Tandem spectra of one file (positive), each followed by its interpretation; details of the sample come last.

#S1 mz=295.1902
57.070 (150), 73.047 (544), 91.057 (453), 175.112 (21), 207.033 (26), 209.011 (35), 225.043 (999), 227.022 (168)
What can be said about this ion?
Likely siloxane background ion. RT = 55.5 min

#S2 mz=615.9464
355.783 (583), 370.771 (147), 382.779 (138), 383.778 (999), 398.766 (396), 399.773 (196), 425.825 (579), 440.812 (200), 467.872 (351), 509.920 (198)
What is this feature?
Likely inorganic or metal-containing ion. RT = 55.5 min

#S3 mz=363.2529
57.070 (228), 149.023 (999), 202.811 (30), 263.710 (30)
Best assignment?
Tentatively Diheptyl phthalate, CCCCCCCOC(=O)c1ccccc1C(=O)OCCCCCCC or a related isomer (C22H34O4, [M+H]+). Class: Benzene and substituted derivatives. RT = 55.5 min.
Chance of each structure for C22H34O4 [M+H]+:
Diheptyl phthalate, CCCCCCCOC(=O)c1ccccc1C(=O)OCCCCCCC 41%
Diisoheptyl phthalate, CC(C)CCCCOC(=O)c1ccccc1C(=O)OCCCCC(C)C 12%
2-tetradecoxycarbonylbenzoic acid, CCCCCCCCCCCCCCOC(=O)c1ccccc1C(=O)O 5%
2-(12-methyltridecoxycarbonyl)benzoic acid, CC(C)CCCCCCCCCCCOC(=O)c1ccccc1C(=O)O 5%
Hexyl octyl phthalate, CCCCCCCCOC(=O)c1ccccc1C(=O)OCCCCCC 4%
none of these 33%
Fragment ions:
57.070 = C4H9+
149.023 = C8H5O3+

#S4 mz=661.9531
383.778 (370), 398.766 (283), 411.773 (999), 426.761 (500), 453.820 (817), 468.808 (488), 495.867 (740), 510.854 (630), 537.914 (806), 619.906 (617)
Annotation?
Likely inorganic or metal-containing ion. RT = 55.5 min

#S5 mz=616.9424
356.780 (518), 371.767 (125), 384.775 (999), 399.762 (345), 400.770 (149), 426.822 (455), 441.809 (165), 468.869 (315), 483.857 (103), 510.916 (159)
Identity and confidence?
Likely inorganic or metal-containing ion. RT = 55.5 min

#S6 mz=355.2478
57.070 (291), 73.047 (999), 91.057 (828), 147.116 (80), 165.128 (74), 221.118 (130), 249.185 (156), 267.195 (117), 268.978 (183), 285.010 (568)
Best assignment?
Likely siloxane background ion. RT = 55.5 min

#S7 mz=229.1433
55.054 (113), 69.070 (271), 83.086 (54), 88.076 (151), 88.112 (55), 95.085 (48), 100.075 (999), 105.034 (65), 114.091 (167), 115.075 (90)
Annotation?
Best ion formula, uncertain: C12H21O4+. This ion alone may not settle the call. Some main peaks are unassigned, so the spectrum may be mixed. RT = 55.6 min

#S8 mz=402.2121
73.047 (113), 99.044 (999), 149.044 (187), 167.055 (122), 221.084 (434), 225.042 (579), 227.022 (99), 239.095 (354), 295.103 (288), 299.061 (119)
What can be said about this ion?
Likely siloxane background ion. RT = 55.6 min

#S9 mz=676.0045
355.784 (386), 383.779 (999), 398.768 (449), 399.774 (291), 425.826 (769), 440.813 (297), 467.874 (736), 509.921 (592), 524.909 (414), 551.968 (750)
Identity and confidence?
Likely inorganic or metal-containing ion. RT = 55.6 min

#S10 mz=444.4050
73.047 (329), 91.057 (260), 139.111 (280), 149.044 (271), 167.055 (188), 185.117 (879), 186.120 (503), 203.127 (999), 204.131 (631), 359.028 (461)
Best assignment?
Likely formula C26H50O4 ([M+NH4]+, ion C26H54NO4+). Some main peaks are unassigned, so the spectrum may be mixed. RT = 55.6 min

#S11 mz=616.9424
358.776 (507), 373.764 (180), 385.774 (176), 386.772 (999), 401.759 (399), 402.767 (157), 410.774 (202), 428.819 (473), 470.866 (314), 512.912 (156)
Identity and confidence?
Likely inorganic or metal-containing ion. RT = 55.6 min

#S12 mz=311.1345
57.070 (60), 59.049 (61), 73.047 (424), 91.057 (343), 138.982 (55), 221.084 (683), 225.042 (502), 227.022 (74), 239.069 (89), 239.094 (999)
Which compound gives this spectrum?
Likely siloxane background ion. RT = 55.6 min

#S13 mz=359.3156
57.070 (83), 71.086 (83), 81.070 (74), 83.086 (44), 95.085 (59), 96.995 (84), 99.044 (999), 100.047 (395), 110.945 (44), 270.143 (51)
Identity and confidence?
Likely the lipid MG 18:0 (C21H42O4, [M+H]+). RT = 55.6 min.
Fragment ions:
57.070 = C4H9+
71.086 = C5H11+
81.070 = C6H9+
83.086 = C6H11+
95.085 = C7H11+
99.044 = C5H7O2+

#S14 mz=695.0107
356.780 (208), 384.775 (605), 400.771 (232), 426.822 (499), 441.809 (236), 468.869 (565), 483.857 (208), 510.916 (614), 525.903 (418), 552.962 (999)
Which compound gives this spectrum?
Likely inorganic or metal-containing ion. RT = 55.7 min

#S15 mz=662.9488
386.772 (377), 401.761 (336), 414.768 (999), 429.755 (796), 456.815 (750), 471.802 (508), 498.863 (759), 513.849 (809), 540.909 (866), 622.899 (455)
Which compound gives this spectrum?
Likely inorganic or metal-containing ion. RT = 55.7 min

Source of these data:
Species: Homo sapiens
Acquired on: Orbitrap Eclipse
Material: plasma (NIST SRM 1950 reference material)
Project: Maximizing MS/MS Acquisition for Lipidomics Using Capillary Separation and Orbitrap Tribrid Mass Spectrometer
Tags: lipidomics, nanoLC, tribrid instrument
Accession: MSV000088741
